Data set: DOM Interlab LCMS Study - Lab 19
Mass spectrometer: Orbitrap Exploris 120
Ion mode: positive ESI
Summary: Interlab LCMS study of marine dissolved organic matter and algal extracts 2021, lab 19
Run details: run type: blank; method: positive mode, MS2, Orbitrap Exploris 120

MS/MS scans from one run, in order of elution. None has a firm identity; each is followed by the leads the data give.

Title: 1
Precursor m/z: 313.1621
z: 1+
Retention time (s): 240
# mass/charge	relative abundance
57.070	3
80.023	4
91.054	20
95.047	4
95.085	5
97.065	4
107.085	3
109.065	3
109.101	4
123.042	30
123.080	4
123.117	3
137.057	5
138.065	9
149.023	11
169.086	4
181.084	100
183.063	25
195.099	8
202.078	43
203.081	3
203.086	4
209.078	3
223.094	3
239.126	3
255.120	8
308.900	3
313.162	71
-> C14H26NaO6+; most likely C14H26O6 as [M+Na]+. No structure assigned. Confidence 0.76.
Annotated peaks: m/z 91.054 C7H7+ | m/z 95.047 C4H8NaO+ | m/z 95.085 C7H11+ | m/z 97.065 C6H9O+ | m/z 123.042 C5H8NaO2+ | m/z 137.057 C6H10NaO2+ | m/z 181.084 C8H14NaO3+ | m/z 183.063 C7H12NaO4+ | m/z 195.099 C9H16NaO3+ | m/z 255.120 C11H20NaO5+ | m/z 313.162 precursor

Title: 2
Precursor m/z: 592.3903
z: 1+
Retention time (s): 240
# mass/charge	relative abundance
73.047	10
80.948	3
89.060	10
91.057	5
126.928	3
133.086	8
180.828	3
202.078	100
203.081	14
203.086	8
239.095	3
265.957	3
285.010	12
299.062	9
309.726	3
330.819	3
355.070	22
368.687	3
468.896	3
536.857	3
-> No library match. No formula scored well. By mass alone: 133.086 C6H13O3+, 89.060 C4H9O2+.

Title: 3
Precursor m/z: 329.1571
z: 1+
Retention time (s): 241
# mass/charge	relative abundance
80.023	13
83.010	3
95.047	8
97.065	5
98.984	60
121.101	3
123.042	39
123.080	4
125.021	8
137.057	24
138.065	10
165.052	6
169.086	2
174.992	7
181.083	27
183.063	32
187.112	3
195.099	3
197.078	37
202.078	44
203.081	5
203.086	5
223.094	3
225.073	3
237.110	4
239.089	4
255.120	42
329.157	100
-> C14H26NaO7+; most likely C14H26O7 as [M+Na]+. No structure assigned. Confidence 0.77.
Annotated peaks: m/z 83.010 C2H4NaO2+ | m/z 95.047 C4H8NaO+ | m/z 97.065 C6H9O+ | m/z 123.042 C5H8NaO2+ | m/z 125.021 C4H6NaO3+ | m/z 137.057 C6H10NaO2+ | m/z 165.052 C7H10NaO3+ | m/z 169.086 C9H13O3+ | m/z 181.083 C8H14NaO3+ | m/z 183.063 C7H12NaO4+ | m/z 187.112 C13H15O+ | m/z 195.099 C9H16NaO3+ | m/z 197.078 C8H14NaO4+ | m/z 223.094 C10H16NaO4+ | m/z 225.073 C9H14NaO5+ | m/z 237.110 C11H18NaO4+ | m/z 239.089 C10H16NaO5+ | m/z 255.120 C11H20NaO5+ | m/z 329.157 precursor

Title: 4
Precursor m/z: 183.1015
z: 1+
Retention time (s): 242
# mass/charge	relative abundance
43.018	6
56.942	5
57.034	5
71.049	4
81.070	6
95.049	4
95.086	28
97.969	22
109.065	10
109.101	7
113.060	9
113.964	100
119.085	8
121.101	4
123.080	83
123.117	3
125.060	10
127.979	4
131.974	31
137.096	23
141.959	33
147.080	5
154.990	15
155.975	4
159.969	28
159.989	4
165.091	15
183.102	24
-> Composition C10H15O3+; not identified further. A better scan would help confirm this. Some main peaks are unassigned, so the spectrum may be mixed.

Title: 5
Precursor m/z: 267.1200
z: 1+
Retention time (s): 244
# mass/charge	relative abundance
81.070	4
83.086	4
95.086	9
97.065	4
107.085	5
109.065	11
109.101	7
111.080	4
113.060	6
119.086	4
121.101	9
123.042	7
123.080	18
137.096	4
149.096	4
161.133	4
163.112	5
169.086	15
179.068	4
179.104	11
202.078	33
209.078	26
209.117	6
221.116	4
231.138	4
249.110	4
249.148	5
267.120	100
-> C12H20NaO5+; most likely C12H20O5 as [M+Na]+. No structure assigned. Confidence 0.85.
Annotated peaks: m/z 81.070 C6H9+ | m/z 83.086 C6H11+ | m/z 95.086 C7H11+ | m/z 97.065 C6H9O+ | m/z 107.085 C8H11+ | m/z 109.065 C7H9O+ | m/z 109.101 C8H13+ | m/z 111.080 C7H11O+ | m/z 113.060 C6H9O2+ | m/z 119.086 C9H11+ | m/z 123.042 C5H8NaO2+ | m/z 149.096 C10H13O+ | m/z 163.112 C11H15O+ | m/z 169.086 C9H13O3+ | m/z 179.068 C8H12NaO3+ | m/z 179.104 C9H16NaO2+ | m/z 209.078 C9H14NaO4+ | m/z 209.117 C12H17O3+ | m/z 221.116 C11H18NaO3+ | m/z 249.110 C12H18NaO4+ | m/z 267.120 precursor

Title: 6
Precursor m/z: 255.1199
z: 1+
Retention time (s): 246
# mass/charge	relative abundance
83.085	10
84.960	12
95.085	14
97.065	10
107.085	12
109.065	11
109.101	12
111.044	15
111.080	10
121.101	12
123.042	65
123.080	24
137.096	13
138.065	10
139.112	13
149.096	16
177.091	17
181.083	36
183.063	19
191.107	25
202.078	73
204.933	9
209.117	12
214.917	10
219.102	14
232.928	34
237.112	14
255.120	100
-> Tentative composition C11H20NaO5+. This spectrum alone may not be enough to confirm it. Confidence 0.53.
Annotated peaks: m/z 83.085 C6H11+ | m/z 95.085 C7H11+ | m/z 97.065 C6H9O+ | m/z 107.085 C8H11+ | m/z 109.065 C7H9O+ | m/z 109.101 C8H13+ | m/z 111.044 C6H7O2+ | m/z 111.080 C7H11O+ | m/z 123.042 C5H8NaO2+ | m/z 139.112 C9H15O+ | m/z 149.096 C10H13O+ | m/z 177.091 C11H13O2+ | m/z 181.083 C8H14NaO3+ | m/z 183.063 C7H12NaO4+ | m/z 255.120 precursor

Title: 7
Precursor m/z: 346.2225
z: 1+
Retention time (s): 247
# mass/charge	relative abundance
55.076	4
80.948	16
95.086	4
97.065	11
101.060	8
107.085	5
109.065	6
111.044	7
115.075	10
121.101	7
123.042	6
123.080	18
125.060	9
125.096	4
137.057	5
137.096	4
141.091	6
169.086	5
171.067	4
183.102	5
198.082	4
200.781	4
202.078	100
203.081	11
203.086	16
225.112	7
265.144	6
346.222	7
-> Tentative composition C17H32NO6+. This spectrum alone may not be enough to confirm it. Some main peaks are unassigned, so the spectrum may be mixed.

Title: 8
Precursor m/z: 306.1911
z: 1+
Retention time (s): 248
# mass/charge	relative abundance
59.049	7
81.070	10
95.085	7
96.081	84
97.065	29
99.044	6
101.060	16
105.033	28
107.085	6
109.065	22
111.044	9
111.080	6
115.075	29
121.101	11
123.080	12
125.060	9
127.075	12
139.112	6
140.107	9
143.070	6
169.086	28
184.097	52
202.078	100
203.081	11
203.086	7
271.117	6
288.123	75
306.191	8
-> Tentative composition C14H28NO6+. This spectrum alone may not be enough to confirm it.

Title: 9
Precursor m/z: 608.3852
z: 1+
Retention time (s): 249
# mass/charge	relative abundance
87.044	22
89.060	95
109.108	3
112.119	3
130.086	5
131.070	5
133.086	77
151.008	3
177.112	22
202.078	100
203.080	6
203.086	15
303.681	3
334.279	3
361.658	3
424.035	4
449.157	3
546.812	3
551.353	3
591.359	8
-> [M+NH4]+ of C26H54O14; a weak lead is HO-PEG13-OH, OCCOCCOCCOCCOCCOCCOCCOCCOCCOCCOCCOCCOCCO or something close to it. Confidence 0.64.
Ranked candidates for C26H54O14 [M+NH4]+: HO-PEG13-OH, OCCOCCOCCOCCOCCOCCOCCOCCOCCOCCOCCOCCOCCO, p=38% | none of these, p=62%
Annotated peaks: m/z 87.044 C4H7O2+ | m/z 89.060 C4H9O2+ | m/z 131.070 C6H11O3+ | m/z 133.086 C6H13O3+ | m/z 177.112 C8H17O4+ | m/z 203.086 C16H11+ | m/z 591.359 C26H55O14+

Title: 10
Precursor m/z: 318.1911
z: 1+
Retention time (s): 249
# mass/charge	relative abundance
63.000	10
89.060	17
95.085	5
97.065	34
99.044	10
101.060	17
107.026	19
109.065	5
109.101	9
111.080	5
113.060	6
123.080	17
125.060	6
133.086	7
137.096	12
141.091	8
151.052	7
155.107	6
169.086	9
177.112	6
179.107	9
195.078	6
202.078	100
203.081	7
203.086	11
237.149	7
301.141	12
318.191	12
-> Tentative composition C15H28NO6+. This spectrum alone may not be enough to confirm it. Some main peaks are unassigned, so the spectrum may be mixed.

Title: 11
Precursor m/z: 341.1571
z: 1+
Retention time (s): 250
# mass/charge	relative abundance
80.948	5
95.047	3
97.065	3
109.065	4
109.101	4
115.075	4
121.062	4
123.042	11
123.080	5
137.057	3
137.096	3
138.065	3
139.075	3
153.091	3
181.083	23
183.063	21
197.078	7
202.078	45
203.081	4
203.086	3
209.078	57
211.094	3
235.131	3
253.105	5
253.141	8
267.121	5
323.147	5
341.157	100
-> C15H26NaO7+; most likely C15H26O7 as [M+Na]+. No structure assigned. Confidence 0.80.
Annotated peaks: m/z 95.047 C4H8NaO+ | m/z 97.065 C6H9O+ | m/z 109.065 C7H9O+ | m/z 109.101 C8H13+ | m/z 115.075 C6H11O2+ | m/z 121.062 C6H10NaO+ | m/z 123.042 C5H8NaO2+ | m/z 137.057 C6H10NaO2+ | m/z 139.075 C8H11O2+ | m/z 153.091 C9H13O2+ | m/z 181.083 C8H14NaO3+ | m/z 183.063 C7H12NaO4+ | m/z 197.078 C8H14NaO4+ | m/z 209.078 C9H14NaO4+ | m/z 211.094 C9H16NaO4+ | m/z 253.105 C11H18NaO5+ | m/z 253.141 C12H22NaO4+ | m/z 267.121 C12H20NaO5+ | m/z 323.147 C15H24NaO6+ | m/z 341.157 precursor

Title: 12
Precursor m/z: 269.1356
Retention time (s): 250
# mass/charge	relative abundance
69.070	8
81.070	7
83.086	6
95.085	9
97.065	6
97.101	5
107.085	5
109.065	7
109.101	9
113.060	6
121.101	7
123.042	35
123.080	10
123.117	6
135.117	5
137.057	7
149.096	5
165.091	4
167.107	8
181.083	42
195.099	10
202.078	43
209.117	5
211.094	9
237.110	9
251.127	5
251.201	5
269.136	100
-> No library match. No formula scored well. Mass differences fit CH4O to 237.110. By mass alone: 113.060 C6H9O2+, 109.101 C8H13+, 107.085 C8H11+, 97.101 C7H13+, 97.065 C6H9O+, 95.085 C7H11+, 83.086 C6H11+, 81.070 C6H9+, 69.070 C5H9+.

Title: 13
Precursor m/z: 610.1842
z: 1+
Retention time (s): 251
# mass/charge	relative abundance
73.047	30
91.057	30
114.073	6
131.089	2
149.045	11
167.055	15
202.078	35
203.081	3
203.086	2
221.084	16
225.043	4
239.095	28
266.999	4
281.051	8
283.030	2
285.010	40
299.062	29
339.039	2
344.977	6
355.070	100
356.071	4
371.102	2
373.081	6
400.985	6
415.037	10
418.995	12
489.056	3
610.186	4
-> Likely siloxane background ion. Confidence 0.95.

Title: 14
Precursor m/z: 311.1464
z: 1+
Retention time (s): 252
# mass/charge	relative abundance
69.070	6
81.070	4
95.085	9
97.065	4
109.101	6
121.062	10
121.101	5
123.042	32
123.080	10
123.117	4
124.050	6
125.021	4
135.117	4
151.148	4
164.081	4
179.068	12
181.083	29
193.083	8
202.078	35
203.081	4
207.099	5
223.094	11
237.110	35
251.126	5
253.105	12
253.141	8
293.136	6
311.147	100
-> Tentative composition C14H24NaO6+. Confidence 0.65.
Annotated peaks: m/z 69.070 C5H9+ | m/z 81.070 C6H9+ | m/z 95.085 C7H11+ | m/z 97.065 C6H9O+ | m/z 109.101 C8H13+ | m/z 121.062 C6H10NaO+ | m/z 123.042 C5H8NaO2+ | m/z 125.021 C4H6NaO3+ | m/z 135.117 C10H15+ | m/z 151.148 C11H19+ | m/z 179.068 C8H12NaO3+ | m/z 181.083 C8H14NaO3+ | m/z 193.083 C9H14NaO3+ | m/z 207.099 C10H16NaO3+ | m/z 223.094 C10H16NaO4+ | m/z 237.110 C11H18NaO4+ | m/z 251.126 C12H20NaO4+ | m/z 253.105 C11H18NaO5+ | m/z 253.141 C12H22NaO4+ | m/z 293.136 C14H22NaO5+ | m/z 311.147 precursor

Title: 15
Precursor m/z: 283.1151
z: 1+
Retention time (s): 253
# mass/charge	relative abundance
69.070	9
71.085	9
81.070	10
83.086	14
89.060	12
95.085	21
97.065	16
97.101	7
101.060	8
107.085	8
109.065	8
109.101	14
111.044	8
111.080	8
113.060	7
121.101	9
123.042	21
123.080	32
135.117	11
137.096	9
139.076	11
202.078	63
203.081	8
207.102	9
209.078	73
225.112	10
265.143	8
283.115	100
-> Tentative composition C12H20NaO6+. Confidence 0.65.
Annotated peaks: m/z 69.070 C5H9+ | m/z 71.085 C5H11+ | m/z 81.070 C6H9+ | m/z 83.086 C6H11+ | m/z 89.060 C4H9O2+ | m/z 95.085 C7H11+ | m/z 97.065 C6H9O+ | m/z 97.101 C7H13+ | m/z 101.060 C5H9O2+ | m/z 107.085 C8H11+ | m/z 109.065 C7H9O+ | m/z 109.101 C8H13+ | m/z 111.044 C6H7O2+ | m/z 111.080 C7H11O+ | m/z 113.060 C6H9O2+ | m/z 123.042 C5H8NaO2+ | m/z 135.117 C10H15+ | m/z 139.076 C8H11O2+ | m/z 207.102 C12H15O3+ | m/z 209.078 C9H14NaO4+ | m/z 225.112 C12H17O4+ | m/z 283.115 precursor

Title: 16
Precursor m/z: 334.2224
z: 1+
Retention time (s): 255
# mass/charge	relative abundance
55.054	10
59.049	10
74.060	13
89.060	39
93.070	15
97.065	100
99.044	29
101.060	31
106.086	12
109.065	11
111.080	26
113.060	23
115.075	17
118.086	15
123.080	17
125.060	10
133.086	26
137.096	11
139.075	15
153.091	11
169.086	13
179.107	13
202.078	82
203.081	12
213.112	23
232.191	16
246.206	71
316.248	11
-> Tentative composition C16H32NO6+. Confidence 0.82.
Annotated peaks: m/z 55.054 C4H7+ | m/z 59.049 C3H7O+ | m/z 89.060 C4H9O2+ | m/z 93.070 C7H9+ | m/z 97.065 C6H9O+ | m/z 99.044 C5H7O2+ | m/z 101.060 C5H9O2+ | m/z 109.065 C7H9O+ | m/z 111.080 C7H11O+ | m/z 113.060 C6H9O2+ | m/z 115.075 C6H11O2+ | m/z 125.060 C7H9O2+ | m/z 133.086 C6H13O3+ | m/z 139.075 C8H11O2+ | m/z 153.091 C9H13O2+ | m/z 169.086 C9H13O3+ | m/z 179.107 C11H15O2+ | m/z 232.191 C12H26NO3+ | m/z 246.206 C13H28NO3+

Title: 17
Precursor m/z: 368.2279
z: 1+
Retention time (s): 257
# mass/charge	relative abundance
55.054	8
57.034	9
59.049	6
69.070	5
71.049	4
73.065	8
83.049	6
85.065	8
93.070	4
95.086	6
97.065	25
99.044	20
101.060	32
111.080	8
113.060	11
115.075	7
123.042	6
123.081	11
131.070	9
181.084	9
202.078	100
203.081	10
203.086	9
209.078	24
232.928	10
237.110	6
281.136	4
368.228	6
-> C16H34NO8+; most likely C16H30O8 as [M+NH4]+. No structure assigned.

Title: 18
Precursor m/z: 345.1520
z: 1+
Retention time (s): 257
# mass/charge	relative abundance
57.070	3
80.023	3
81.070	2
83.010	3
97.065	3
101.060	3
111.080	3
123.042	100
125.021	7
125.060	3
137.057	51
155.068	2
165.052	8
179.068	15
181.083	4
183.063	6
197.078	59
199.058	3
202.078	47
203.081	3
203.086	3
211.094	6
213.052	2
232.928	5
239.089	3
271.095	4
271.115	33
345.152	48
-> C14H26NaO8+; most likely C14H26O8 as [M+Na]+. No structure assigned. Confidence 0.76.
Annotated peaks: m/z 123.042 C5H8NaO2+ | m/z 125.021 C4H6NaO3+ | m/z 137.057 C6H10NaO2+ | m/z 165.052 C7H10NaO3+ | m/z 179.068 C8H12NaO3+ | m/z 181.083 C8H14NaO3+ | m/z 183.063 C7H12NaO4+ | m/z 197.078 C8H14NaO4+ | m/z 211.094 C9H16NaO4+ | m/z 271.115 C11H20NaO6+ | m/z 345.152 precursor

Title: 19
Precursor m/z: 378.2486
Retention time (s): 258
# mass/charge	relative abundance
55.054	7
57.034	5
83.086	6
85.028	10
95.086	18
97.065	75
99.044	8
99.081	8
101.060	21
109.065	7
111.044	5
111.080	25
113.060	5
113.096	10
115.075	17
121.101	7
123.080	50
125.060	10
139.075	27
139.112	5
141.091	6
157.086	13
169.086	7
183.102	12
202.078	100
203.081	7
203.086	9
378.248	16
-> C18H36NO7+; most likely C18H32O7 as [M+NH4]+. No structure assigned. Confidence 0.72.
Annotated peaks: m/z 55.054 C4H7+ | m/z 57.034 C3H5O+ | m/z 83.086 C6H11+ | m/z 85.028 C4H5O2+ | m/z 95.086 C7H11+ | m/z 97.065 C6H9O+ | m/z 99.044 C5H7O2+ | m/z 99.081 C6H11O+ | m/z 101.060 C5H9O2+ | m/z 109.065 C7H9O+ | m/z 111.044 C6H7O2+ | m/z 111.080 C7H11O+ | m/z 113.060 C6H9O2+ | m/z 113.096 C7H13O+ | m/z 115.075 C6H11O2+ | m/z 125.060 C7H9O2+ | m/z 139.075 C8H11O2+ | m/z 139.112 C9H15O+ | m/z 141.091 C8H13O2+ | m/z 157.086 C8H13O3+ | m/z 169.086 C9H13O3+ | m/z 183.102 C10H15O3+ | m/z 378.248 precursor
